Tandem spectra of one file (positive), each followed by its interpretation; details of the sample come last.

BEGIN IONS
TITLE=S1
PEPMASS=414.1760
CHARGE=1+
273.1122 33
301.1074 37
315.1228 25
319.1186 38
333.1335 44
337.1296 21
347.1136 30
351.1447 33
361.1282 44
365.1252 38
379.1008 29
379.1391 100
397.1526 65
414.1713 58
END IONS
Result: Precursor loses H2O + NH3 to 379.1391. No formula scored well. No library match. It comes off at 3.8 min.

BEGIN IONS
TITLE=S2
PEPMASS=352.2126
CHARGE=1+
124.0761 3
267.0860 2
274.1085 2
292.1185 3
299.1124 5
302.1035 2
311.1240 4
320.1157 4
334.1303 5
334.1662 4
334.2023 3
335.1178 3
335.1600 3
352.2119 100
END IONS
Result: Ion formula probably C19H30NO5+. It comes off at 3.5 min.

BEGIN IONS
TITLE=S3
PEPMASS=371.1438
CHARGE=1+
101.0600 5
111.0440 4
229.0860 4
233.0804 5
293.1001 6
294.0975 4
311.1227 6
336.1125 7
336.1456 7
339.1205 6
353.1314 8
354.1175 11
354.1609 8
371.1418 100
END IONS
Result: C14H24N2NaO8+; most likely C14H24N2O8 as [M+Na]+. No structure assigned. This ion alone may not settle the call. It comes off at 3.7 min.
Peak formulas, by exact mass: m/z 101.0600 C5H9O2+; m/z 111.0440 C6H7O2+; m/z 233.0804 C13H13O4+; m/z 293.1001 C13H18NaO6+ loss of CH6N2O2; m/z 294.0975 C14H16NO6+ loss of H8NNaO2; m/z 311.1227 C12H20N2NaO6+ loss of C2H4O2; m/z 353.1314 C14H22N2NaO7+ loss of H2O; m/z 354.1175 C14H21NNaO8+ loss of NH3; m/z 371.1418 C14H24N2NaO8+ precursor

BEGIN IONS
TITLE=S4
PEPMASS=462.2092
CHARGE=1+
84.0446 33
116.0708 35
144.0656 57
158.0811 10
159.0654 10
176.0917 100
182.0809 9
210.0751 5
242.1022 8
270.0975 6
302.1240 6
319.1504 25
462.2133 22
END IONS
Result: Ranked ion formulas (unconfirmed): C19H32N3O10+ (89% of fragment height); C20H36N3O5S2+ (92% of fragment height). If right, neutral C19H31N3O10, [M+H]+. Under C19H32N3O10+: main product ions: 319.1504 C13H23N2O7+, 302.1240 C13H20NO7+, 270.0975 C12H16NO6+, 242.1022 C11H16NO5+, 182.0809 C9H12NO3+, 176.0917 C7H14NO4+, 159.0654 C7H11O4+, 158.0811 C7H12NO3+, 144.0656 C6H10NO3+, 116.0708 C5H10NO2+, 84.0446 C4H6NO+. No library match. It comes off at 3.0 min.

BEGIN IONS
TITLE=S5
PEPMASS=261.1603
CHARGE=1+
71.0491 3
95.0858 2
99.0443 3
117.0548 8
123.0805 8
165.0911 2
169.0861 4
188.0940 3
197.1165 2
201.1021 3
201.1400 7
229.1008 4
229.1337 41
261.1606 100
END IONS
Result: C15H21N2O2+; most likely C15H20N2O2 as [M+H]+. No structure assigned. It comes off at 3.6 min.
Peak formulas, by exact mass: m/z 71.0491 C4H7O+; m/z 95.0858 C7H11+; m/z 99.0443 C5H7O2+; m/z 165.0911 C10H13O2+ loss of C5H8N2; m/z 201.1021 C12H13N2O+ loss of C3H8O; m/z 229.1337 C14H17N2O+ loss of CH4O; m/z 261.1606 C15H21N2O2+ precursor
Structure candidates for C15H20N2O2 [M+H]+, most likely first: 0.13 COC1(OC)CCCN2CC(c3ccccc3)N=C21; 0.87 other

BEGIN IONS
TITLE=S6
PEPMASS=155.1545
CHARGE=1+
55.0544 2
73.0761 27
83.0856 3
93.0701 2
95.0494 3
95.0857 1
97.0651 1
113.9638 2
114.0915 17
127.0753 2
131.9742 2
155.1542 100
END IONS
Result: Ion formula probably C9H19N2+. The call may need more than this one scan. It comes off at 2.6 min.
Peak formulas, by exact mass: m/z 55.0544 C4H7+; m/z 73.0761 C3H9N2+ loss of C6H10; m/z 83.0856 C6H11+ loss of C3H8N2; m/z 95.0857 C7H11+ loss of C2H8N2; m/z 155.1542 C9H19N2+ precursor
Structure candidates for C9H18N2 [M+H]+, most likely first: 0.10 N'-cyclohexyl-N,N-dimethylmethanimidamide, CN(C)C=NC1CCCCC1; 0.08 N'-cyclohexylpropanimidamide, CCC(N)=NC1CCCCC1; 0.82 other

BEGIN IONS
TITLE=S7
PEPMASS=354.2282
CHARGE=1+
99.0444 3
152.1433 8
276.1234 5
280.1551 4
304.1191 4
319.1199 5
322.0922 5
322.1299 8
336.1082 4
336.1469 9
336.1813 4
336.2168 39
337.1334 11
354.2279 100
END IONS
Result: Tentatively CC(C)(C)c1ccc(CCCNC(C=O)C(O)C(O)C(O)CO)cc1 or a related isomer (C19H31NO5, [M+H]+). It comes off at 3.3 min.

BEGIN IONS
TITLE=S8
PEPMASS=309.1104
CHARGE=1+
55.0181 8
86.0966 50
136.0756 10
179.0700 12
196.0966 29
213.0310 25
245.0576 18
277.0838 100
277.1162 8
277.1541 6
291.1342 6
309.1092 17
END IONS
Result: Precursor loses CH4O to 277.0838. Small ions: 136.0756 C8H10NO+, 86.0966 C5H12N+, 55.0181 C3H3O+. No formula scored well. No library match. It comes off at 3.5 min.

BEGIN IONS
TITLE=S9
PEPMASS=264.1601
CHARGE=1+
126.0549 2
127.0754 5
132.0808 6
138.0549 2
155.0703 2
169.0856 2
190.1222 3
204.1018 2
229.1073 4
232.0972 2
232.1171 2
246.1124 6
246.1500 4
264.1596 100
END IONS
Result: C15H22NO3+; most likely C15H21NO3 as [M+H]+. No structure assigned. It comes off at 2.5 min.
Peak formulas, by exact mass: m/z 126.0549 C6H8NO2+; m/z 127.0754 C7H11O2+; m/z 132.0808 C9H10N+; m/z 138.0549 C7H8NO2+; m/z 155.0703 C8H11O3+; m/z 169.0856 C9H13O3+ loss of C6H9N; m/z 190.1222 C12H16NO+ loss of C3H6O2; m/z 204.1018 C12H14NO2+ loss of C3H8O; m/z 246.1500 C15H20NO2+ loss of H2O; m/z 264.1596 C15H22NO3+ precursor
Structure candidates for C15H21NO3 [M+H]+, most likely first: 0.15 Hydroxypethidine, CCOC(=O)C1(c2cccc(O)c2)CCN(C)CC1; 0.04 8-(4-methylanilino)-8-oxooctanoic acid, Cc1ccc(NC(=O)CCCCCCC(=O)O)cc1; 0.81 other

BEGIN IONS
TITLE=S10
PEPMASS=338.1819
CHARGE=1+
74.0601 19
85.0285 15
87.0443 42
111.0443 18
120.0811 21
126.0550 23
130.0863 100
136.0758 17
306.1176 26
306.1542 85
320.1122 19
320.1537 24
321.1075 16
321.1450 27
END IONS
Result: Small ions: 136.0758 C8H10NO+, 130.0863 C6H12NO2+, 126.0550 C6H8NO2+, 120.0811 C8H10N+, 111.0443 C6H7O2+, 87.0443 C4H7O2+, 85.0285 C4H5O2+, 74.0601 C3H8NO+. Ranked ion formulas (unconfirmed): C14H28NO8+ (72% of fragment height). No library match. It comes off at 2.5 min.

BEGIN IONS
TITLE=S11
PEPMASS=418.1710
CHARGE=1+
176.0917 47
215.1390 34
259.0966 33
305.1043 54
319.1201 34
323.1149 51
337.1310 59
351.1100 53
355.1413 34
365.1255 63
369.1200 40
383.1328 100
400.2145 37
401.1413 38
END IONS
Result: Ion formula C18H28NO10+; adduct and structure open. This scan alone may not settle the call. It comes off at 3.8 min.

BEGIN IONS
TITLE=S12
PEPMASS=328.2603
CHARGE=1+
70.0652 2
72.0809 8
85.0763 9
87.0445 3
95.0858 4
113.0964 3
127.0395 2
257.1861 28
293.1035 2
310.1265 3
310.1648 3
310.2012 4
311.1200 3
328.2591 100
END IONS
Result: Small ions: 127.0395 C6H7O3+, 113.0964 C7H13O+, 95.0858 C7H11+, 87.0445 C4H7O2+, 85.0763 C4H9N2+, 72.0809 C4H10N+, 70.0652 C4H8N+. Ranked ion formulas (unconfirmed): C17H34N3O3+ (73% of fragment height). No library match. It comes off at 2.5 min.

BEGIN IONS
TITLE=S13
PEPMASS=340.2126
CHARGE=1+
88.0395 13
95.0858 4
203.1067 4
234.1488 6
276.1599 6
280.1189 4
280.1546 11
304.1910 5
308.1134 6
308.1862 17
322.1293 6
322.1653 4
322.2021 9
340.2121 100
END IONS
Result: Ion formula probably C18H30NO5+. It comes off at 3.8 min.
Peak formulas, by exact mass: m/z 88.0395 C3H6NO2+; m/z 95.0858 C7H11+; m/z 234.1488 C14H20NO2+; m/z 276.1599 C16H22NO3+ loss of C2H8O2; m/z 280.1546 C15H22NO4+ loss of C3H8O; m/z 304.1910 C18H26NO3+ loss of 2 H2O; m/z 308.1862 C17H26NO4+ loss of CH4O; m/z 322.2021 C18H28NO4+ loss of H2O; m/z 340.2121 C18H30NO5+ precursor

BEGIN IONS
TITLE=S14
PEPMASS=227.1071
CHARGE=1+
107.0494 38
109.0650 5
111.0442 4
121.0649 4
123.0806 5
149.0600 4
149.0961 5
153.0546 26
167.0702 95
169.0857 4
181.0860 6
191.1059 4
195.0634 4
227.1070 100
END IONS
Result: Ion formula probably C15H15O2+. The call may need more than this one scan. It comes off at 3.5 min.

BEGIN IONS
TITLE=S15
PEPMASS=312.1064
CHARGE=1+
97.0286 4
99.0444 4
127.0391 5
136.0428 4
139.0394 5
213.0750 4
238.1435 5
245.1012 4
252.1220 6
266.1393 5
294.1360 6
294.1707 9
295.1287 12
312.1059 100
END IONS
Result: Ion formula C12H19NNaO7+; adduct and structure open. Likely class: Organooxygen compounds. This ion alone may not settle the call. It comes off at 2.6 min.
Peak formulas, by exact mass: m/z 97.0286 C5H5O2+; m/z 99.0444 C5H7O2+; m/z 127.0391 C6H7O3+; m/z 139.0394 C7H7O3+; m/z 213.0750 C10H13O5+ loss of C2H6NNaO2; m/z 245.1012 C11H17O6+ loss of CH2NNaO; m/z 312.1059 C12H19NNaO7+ precursor

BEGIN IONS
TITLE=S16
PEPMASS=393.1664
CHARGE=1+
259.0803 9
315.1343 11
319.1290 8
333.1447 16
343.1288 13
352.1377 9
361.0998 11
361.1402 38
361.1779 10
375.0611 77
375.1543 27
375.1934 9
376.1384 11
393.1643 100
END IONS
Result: Ion formula probably C19H25N2O7+. It comes off at 3.7 min.
Peak formulas, by exact mass: m/z 259.0803 C11H15O7+; m/z 315.1343 C17H19N2O4+ loss of C2H6O3; m/z 319.1290 C16H19N2O5+ loss of C3H6O2; m/z 333.1447 C17H21N2O5+ loss of C2H4O2; m/z 343.1288 C18H19N2O5+ loss of CH6O2; m/z 361.1402 C18H21N2O6+ loss of CH4O; m/z 375.1543 C19H23N2O6+ loss of H2O; m/z 376.1384 C19H22NO7+ loss of NH3; m/z 393.1643 C19H25N2O7+ precursor

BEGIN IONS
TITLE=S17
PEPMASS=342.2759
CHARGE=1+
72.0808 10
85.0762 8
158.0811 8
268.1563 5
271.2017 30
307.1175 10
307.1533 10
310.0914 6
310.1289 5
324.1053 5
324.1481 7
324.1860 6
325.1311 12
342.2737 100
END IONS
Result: Small ions: 158.0811 C7H12NO3+, 85.0762 C4H9N2+, 72.0808 C4H10N+. No formula scored well. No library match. It comes off at 3.2 min.

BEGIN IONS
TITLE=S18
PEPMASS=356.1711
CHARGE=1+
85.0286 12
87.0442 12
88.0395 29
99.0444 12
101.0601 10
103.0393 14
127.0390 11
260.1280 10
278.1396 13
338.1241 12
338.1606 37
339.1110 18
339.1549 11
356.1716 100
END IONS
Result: C17H26NO7+; most likely C17H25NO7 as [M+H]+. No structure assigned. It comes off at 2.8 min.
Peak formulas, by exact mass: m/z 85.0286 C4H5O2+; m/z 87.0442 C4H7O2+; m/z 88.0395 C3H6NO2+; m/z 99.0444 C5H7O2+; m/z 101.0601 C5H9O2+; m/z 103.0393 C4H7O3+; m/z 127.0390 C6H7O3+; m/z 260.1280 C15H18NO3+ loss of C2H8O4; m/z 278.1396 C15H20NO4+ loss of C2H6O3; m/z 338.1606 C17H24NO6+ loss of H2O; m/z 356.1716 C17H26NO7+ precursor
Structure candidates for C17H25NO7 [M+H]+, most likely first: 0.16 Emiglitate, CCOC(=O)c1ccc(OCCN2CC(O)C(O)C(O)C2CO)cc1; 0.84 other

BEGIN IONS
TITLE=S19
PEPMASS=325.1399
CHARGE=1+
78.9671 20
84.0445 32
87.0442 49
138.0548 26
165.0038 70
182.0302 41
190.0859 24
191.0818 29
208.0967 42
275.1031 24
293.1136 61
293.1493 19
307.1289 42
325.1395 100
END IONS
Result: C15H21N2O6+; most likely C15H20N2O6 as [M+H]+. No structure assigned. It comes off at 3.3 min.
Peak formulas, by exact mass: m/z 84.0445 C4H6NO+; m/z 87.0442 C4H7O2+; m/z 138.0548 C7H8NO2+; m/z 190.0859 C11H12NO2+; m/z 191.0818 C10H11N2O2+; m/z 208.0967 C11H14NO3+; m/z 275.1031 C14H15N2O4+ loss of CH6O2; m/z 293.1136 C14H17N2O5+ loss of CH4O; m/z 307.1289 C15H19N2O5+ loss of H2O; m/z 325.1395 C15H21N2O6+ precursor

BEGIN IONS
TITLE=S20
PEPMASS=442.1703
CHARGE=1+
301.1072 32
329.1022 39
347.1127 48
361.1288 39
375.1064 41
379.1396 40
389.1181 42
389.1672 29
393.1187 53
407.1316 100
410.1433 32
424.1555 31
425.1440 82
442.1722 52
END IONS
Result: Ion formula C20H28NO10+; adduct and structure open. It comes off at 3.8 min.
Peak formulas, by exact mass: m/z 301.1072 C17H17O5+; m/z 329.1022 C18H17O6+; m/z 347.1127 C18H19O7+ loss of C2H9NO3; m/z 361.1288 C19H21O7+ loss of CH7NO3; m/z 375.1064 C19H19O8+ loss of CH9NO2; m/z 379.1396 C19H23O8+ loss of CH5NO2; m/z 389.1672 C17H27NO9+•; m/z 393.1187 C19H21O9+ loss of CH7NO; m/z 410.1433 C19H24NO9+ loss of CH4O; m/z 425.1440 C20H25O10+ loss of NH3; m/z 442.1722 C20H28NO10+ precursor

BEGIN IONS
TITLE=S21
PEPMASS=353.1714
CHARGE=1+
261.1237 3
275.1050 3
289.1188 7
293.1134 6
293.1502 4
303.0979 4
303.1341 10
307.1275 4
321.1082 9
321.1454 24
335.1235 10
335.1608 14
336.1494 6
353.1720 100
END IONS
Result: Precursor loses H2O to 335.1608, CH4O to 321.1454, C2H4O2 to 293.1502. Ranked ion formulas (unconfirmed): C17H25N2O6+ (58% of fragment height). If right, neutral C17H24N2O6, [M+H]+. Under C17H25N2O6+: fragments: 335.1608 C17H23N2O5+, 321.1454 C16H21N2O5+, 303.1341 C16H19N2O4+, 293.1502 C15H21N2O4+, 293.1134 C14H17N2O5+, 289.1188 C15H17N2O4+, 261.1237 C14H17N2O3+. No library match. It comes off at 3.1 min.

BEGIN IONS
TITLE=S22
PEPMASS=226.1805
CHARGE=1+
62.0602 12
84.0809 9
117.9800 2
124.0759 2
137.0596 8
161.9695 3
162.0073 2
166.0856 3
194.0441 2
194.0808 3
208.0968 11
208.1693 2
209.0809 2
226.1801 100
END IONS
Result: Ion formula probably C13H24NO2+. It comes off at 2.9 min.

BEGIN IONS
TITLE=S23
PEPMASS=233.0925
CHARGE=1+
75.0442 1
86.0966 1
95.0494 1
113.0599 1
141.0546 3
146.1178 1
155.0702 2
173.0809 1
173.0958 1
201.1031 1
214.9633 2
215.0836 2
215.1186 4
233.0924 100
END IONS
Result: Ion formula probably C12H13N2O3+. The call may need more than this one scan. It comes off at 3.3 min.

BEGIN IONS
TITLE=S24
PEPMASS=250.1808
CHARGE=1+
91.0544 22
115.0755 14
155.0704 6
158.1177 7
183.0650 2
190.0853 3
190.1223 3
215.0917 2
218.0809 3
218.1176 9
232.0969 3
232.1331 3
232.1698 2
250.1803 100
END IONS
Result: Ion formula probably C15H24NO2+. This ion alone may not settle the call. It comes off at 3.5 min.
Peak formulas, by exact mass: m/z 91.0544 C7H7+; m/z 115.0755 C6H11O2+; m/z 158.1177 C8H16NO2+ loss of C7H8; m/z 190.1223 C12H16NO+ loss of C3H8O; m/z 232.1698 C15H22NO+ loss of H2O; m/z 250.1803 C15H24NO2+ precursor

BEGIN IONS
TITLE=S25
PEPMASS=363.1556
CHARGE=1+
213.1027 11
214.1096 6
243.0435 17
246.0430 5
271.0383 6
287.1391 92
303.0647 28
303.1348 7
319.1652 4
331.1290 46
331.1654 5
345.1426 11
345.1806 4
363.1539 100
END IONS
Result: C18H23N2O6+; most likely C18H22N2O6 as [M+H]+. No structure assigned. It comes off at 3.4 min.
Peak formulas, by exact mass: m/z 213.1027 C13H13N2O+; m/z 287.1391 C16H19N2O3+ loss of C2H4O3; m/z 303.1348 C16H19N2O4+ loss of C2H4O2; m/z 319.1652 C17H23N2O4+ loss of CO2; m/z 331.1290 C17H19N2O5+ loss of CH4O; m/z 363.1539 C18H23N2O6+ precursor

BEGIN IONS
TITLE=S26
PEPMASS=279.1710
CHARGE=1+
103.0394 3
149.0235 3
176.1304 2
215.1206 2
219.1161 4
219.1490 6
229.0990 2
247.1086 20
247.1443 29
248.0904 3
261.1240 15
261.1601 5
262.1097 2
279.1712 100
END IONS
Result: Ion formula probably C15H23N2O3+. It comes off at 3.4 min.
Peak formulas, by exact mass: m/z 103.0394 C4H7O3+; m/z 149.0235 C8H5O3+; m/z 219.1490 C13H19N2O+ loss of C2H4O2; m/z 247.1443 C14H19N2O2+ loss of CH4O; m/z 261.1601 C15H21N2O2+ loss of H2O; m/z 279.1712 C15H23N2O3+ precursor

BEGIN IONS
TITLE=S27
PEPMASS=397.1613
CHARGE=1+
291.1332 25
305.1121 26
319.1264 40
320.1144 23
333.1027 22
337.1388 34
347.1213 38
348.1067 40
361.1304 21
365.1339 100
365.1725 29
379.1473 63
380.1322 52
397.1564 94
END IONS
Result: Precursor loses CH4O to 365.1339, C2H4O2 to 337.1388. No formula scored well. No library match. It comes off at 3.7 min.

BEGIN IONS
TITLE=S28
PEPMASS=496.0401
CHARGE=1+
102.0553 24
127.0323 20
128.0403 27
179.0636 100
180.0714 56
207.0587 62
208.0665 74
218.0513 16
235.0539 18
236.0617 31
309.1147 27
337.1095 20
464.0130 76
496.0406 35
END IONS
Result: Precursor loses CH4O to 464.0130. Small ions: 102.0553 C4H8NO2+. No formula scored well. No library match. It comes off at 2.6 min.

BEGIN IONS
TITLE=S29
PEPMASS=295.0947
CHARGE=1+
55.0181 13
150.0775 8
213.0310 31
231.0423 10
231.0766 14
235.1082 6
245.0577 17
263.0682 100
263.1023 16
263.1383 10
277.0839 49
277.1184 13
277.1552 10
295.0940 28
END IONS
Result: Precursor loses H2O to 277.0839, CH4O to 263.0682. Ranked ion formulas (unconfirmed): C11H20O7P+ (56% of fragment height); C16H16NaO4+ (56% of fragment height). If right, neutral C11H19O7P, [M+H]+. Under C11H20O7P+: main product ions: 277.0839 C11H18O6P+, 263.0682 C10H16O6P+, 245.0577 C10H14O5P+, 231.0423 C9H12O5P+, 213.0310 C9H10O4P+, 55.0181 C3H3O+. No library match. It comes off at 2.7 min.

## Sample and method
Listed for the study as a whole: environmental samples, Synechococcus
MS platform: Q Exactive
Material: marine DOM extract with 45 ug/mL algae extract added
Method: positive mode, Q Exactive, MS2 DDA
Dataset: DOM LCMS Interlab Ring Trial - Lab 2
